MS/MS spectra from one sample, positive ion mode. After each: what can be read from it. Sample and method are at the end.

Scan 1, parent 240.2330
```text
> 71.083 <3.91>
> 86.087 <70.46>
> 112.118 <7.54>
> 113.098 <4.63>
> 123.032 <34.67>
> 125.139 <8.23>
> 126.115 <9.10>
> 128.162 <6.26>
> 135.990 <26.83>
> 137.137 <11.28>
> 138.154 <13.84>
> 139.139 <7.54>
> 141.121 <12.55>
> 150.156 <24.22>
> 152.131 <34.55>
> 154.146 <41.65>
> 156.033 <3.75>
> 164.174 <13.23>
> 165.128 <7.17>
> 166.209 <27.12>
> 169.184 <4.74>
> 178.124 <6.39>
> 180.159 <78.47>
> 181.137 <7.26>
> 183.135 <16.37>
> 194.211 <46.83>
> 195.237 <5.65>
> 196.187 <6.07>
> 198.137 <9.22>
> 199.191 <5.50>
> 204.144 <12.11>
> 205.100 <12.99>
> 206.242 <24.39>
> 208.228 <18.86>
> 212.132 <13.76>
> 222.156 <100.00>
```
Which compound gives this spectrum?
Ion formula probably C15H30NO+. Some main peaks are unassigned, so the spectrum may be mixed. tR 31.2 min.

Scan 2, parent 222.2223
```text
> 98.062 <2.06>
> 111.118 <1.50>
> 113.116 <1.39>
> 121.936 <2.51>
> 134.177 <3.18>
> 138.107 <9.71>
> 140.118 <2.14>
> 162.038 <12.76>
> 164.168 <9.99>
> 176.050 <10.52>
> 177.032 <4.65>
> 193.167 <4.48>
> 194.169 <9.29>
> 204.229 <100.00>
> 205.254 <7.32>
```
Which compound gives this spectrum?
Ion formula probably C15H28N+. A better scan would help confirm this. Some main peaks are unassigned, so the spectrum may be mixed. tR 31.2 min.

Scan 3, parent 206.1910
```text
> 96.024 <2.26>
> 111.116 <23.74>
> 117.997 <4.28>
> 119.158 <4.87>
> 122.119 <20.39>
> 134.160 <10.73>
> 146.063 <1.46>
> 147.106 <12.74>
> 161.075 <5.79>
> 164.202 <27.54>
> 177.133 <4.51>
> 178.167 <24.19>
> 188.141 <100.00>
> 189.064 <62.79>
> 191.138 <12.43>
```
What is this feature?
Ion formula probably C14H24N+. A better scan would help confirm this. Some main peaks are unassigned, so the spectrum may be mixed. tR 31.2 min.

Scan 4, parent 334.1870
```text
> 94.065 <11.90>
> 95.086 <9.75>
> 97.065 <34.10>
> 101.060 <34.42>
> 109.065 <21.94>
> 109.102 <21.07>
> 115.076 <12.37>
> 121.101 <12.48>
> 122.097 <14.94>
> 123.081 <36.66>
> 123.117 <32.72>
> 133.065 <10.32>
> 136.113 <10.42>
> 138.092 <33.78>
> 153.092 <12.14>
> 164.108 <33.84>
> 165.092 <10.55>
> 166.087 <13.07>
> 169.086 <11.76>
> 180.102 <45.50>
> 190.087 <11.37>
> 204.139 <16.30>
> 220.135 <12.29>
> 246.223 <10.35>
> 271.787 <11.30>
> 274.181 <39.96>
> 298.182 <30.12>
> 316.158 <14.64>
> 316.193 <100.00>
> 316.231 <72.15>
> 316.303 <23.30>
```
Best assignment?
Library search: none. Formula: undetermined. Small ions: 136.113 C9H14N+, 123.117 C9H15+, 122.097 C8H12N+, 121.101 C9H13+, 115.076 C6H11O2+, 109.102 C8H13+, 109.065 C7H9O+, 101.060 C5H9O2+, 95.086 C7H11+, 94.065 C6H8N+. tR 31.2 min.

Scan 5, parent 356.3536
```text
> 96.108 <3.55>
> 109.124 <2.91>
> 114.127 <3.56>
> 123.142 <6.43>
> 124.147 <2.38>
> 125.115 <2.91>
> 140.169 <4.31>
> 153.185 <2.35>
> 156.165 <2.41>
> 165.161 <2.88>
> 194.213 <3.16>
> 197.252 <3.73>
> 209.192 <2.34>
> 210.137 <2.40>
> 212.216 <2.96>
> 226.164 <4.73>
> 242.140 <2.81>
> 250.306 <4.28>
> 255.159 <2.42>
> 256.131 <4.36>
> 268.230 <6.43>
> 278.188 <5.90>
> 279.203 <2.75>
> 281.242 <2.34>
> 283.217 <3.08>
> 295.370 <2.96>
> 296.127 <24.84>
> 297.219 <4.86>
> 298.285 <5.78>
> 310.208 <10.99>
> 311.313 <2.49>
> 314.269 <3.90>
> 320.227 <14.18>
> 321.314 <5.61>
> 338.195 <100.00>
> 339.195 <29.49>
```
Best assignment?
Ion formula probably C22H46NO2+. Some main peaks are unassigned, so the spectrum may be mixed. tR 31.3 min.

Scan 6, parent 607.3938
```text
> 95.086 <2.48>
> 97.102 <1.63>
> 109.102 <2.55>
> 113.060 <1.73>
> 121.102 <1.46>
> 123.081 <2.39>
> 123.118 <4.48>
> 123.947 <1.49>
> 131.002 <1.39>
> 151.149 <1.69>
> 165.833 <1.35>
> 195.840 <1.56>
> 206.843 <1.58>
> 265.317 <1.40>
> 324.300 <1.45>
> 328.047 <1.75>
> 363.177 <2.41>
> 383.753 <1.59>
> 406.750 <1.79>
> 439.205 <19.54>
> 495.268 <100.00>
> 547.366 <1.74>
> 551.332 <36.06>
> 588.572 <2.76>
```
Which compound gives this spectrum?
Likely formula C38H55O4P ([M+H]+, ion C38H56O4P+). tR 31.3 min.
Structure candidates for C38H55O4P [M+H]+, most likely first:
- CC(C)(C)c1ccc(OP(=O)(Oc2ccc(C(C)(C)C)cc2C(C)(C)C)Oc2ccc(C(C)(C)C)cc2C(C)(C)C)cc1 (in silico) 0.16
- (2-tert-butylphenyl) bis(2,4-ditert-butylphenyl) phosphate, CC(C)(C)c1ccc(OP(=O)(Oc2ccccc2C(C)(C)C)Oc2ccc(C(C)(C)C)cc2C(C)(C)C)c(C(C)(C)C)c1 0.04
- other 0.80
Peak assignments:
- 551.332 C34H48O4P+
- 495.268 C30H40O4P+
- 439.205 C26H32O4P+
- 123.118 C9H15+

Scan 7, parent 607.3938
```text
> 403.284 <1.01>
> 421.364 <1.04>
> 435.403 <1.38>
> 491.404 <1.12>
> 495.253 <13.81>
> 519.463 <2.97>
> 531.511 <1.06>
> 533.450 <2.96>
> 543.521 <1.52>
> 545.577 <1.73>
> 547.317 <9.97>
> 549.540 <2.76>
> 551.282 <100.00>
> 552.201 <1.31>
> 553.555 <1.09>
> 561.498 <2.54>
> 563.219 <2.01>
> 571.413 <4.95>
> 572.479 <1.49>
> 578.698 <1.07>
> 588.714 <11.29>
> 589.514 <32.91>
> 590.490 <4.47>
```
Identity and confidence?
Ion formula probably C38H56O4P+. A better scan would help confirm this. Some main peaks are unassigned, so the spectrum may be mixed. tR 31.3 min.

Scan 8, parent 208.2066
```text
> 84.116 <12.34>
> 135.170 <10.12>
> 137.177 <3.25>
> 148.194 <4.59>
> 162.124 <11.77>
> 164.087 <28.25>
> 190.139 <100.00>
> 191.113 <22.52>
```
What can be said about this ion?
Ion formula probably C14H26N+. Some main peaks are unassigned, so the spectrum may be mixed. tR 31.3 min.

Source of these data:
Source: Homo sapiens
MS platform: LTQ Orbitrap Velos
This injection: material: cells; treatment: mock infection; strain: HEK293T-ACE2; time: 24 h
Dataset: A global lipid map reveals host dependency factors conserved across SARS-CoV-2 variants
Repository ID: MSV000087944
